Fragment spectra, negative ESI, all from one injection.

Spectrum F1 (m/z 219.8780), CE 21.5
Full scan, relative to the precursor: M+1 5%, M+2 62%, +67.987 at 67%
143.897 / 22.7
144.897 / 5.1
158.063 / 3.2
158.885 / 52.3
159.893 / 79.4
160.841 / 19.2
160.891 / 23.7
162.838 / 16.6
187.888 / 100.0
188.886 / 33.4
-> Reads as inorganic or metal-containing ion. Confidence 0.80. Retention time: 34.6 min.

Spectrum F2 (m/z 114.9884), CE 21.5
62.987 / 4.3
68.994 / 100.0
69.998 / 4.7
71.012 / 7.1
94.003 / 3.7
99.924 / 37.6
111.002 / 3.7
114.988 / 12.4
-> Reads as inorganic or metal-containing ion. A better scan would help confirm this. Confidence 0.78. The spectrum may be mixed. Retention time: 34.5 min.

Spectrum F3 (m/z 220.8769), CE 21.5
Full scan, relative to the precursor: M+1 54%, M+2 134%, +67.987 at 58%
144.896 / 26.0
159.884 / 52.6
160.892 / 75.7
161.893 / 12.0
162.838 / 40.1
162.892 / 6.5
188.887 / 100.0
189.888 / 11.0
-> Reads as inorganic or metal-containing ion. Confidence 0.80. Retention time: 34.6 min.

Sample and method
Organism or sample type: Solanum lycopersicum
Acquired on: Thermo Q Exactive Plus Orbitrap
Preparation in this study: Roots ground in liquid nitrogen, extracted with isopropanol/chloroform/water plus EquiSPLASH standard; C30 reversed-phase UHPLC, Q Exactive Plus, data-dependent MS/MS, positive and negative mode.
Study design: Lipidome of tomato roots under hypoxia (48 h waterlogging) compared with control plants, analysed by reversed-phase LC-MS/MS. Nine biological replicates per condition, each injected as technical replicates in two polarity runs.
Run details: extract: isopropanol/chloroform/methanol lipid extraction; strain: Moneymaker; treatment: hypoxia (48 h waterlogging); material: roots; method: C30 reversed phase, negative mode
Study: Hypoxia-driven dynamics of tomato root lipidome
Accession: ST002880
